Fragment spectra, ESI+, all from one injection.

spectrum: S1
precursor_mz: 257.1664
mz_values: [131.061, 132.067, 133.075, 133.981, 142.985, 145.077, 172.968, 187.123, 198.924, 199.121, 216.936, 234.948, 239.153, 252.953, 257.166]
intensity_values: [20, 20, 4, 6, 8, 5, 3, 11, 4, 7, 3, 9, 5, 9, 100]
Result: Neutral losses: H2O to 239.153. Tentative formulas, best first: C16H21N2O+ 0.91. Top candidate: [M+H]+ of C16H20N2O. Under C16H21N2O+: fragments: 239.153 C16H19N2+, 199.121 C13H15N2+, 187.123 C12H15N2+, 145.077 C9H9N2+, 133.075 C8H9N2+, 131.061 C8H7N2+. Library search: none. Eluted at 2.9 min.

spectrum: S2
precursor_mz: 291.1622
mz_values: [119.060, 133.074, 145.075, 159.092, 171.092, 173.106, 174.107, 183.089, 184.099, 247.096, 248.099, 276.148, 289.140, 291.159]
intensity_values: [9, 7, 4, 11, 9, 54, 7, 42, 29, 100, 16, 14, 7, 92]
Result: Tentative formulas, best first: C18H19N4+ 0.48. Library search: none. Eluted at 3.3 min.

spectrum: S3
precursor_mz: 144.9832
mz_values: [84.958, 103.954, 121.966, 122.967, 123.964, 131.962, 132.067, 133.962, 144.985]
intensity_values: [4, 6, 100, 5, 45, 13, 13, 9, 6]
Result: Reads as inorganic or metal-containing ion. Eluted at 8.7 min.

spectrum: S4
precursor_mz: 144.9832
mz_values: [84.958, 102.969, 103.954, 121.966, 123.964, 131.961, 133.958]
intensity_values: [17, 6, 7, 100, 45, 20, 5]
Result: Reads as inorganic or metal-containing ion. Eluted at 10.1 min.

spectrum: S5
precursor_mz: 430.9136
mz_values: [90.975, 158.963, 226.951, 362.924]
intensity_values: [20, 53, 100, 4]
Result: Reads as inorganic or metal-containing ion. Eluted at 10.0 min.

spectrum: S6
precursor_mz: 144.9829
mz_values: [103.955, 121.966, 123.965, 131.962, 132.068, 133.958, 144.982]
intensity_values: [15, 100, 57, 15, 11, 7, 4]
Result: Reads as inorganic or metal-containing ion. Eluted at 9.2 min.

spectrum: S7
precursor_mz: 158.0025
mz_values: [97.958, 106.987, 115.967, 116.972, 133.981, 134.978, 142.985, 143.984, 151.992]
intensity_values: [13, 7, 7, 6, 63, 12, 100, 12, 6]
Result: Reads as inorganic or metal-containing ion. Eluted at 10.7 min.

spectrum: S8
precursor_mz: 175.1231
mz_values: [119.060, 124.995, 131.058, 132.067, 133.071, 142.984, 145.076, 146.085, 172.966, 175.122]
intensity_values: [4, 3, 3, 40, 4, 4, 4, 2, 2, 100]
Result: Likely 2-Butyl-1H-benzimidazole, CCCCc1nc2ccccc2[nH]1 (C11H14N2, [M+H]+). Likely class: Benzimidazoles. Eluted at 2.7 min.
Peaks:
- 175.122 C11H15N2+ precursor
- 145.076 C9H9N2+ (C2H6 lost)
- 119.060 C7H7N2+ (C4H8 lost)
Possible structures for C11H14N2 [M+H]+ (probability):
- 81% 2-Butyl-1H-benzimidazole, CCCCc1nc2ccccc2[nH]1
- 19% something else

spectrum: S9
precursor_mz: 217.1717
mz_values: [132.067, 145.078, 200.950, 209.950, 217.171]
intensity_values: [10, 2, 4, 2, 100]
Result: Likely formula C14H20N2 ([M+H]+, ion C14H21N2+). Eluted at 4.0 min.
Peaks:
- 217.171 C14H21N2+ precursor
- 145.078 C9H9N2+ (C5H12 lost)
Possible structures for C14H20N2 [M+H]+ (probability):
- 8% 2-heptyl-1H-benzimidazole, CCCCCCCc1nc2ccccc2[nH]1
- 4% Cipralisant, CC(C)(C)CCC#CC1CC1c1cnc[nH]1
- 3% 3-hexyl-4-methyl-1H-pyrrolo[2,3-b]pyridine, CCCCCCc1c[nH]c2nccc(C)c12
- 85% something else
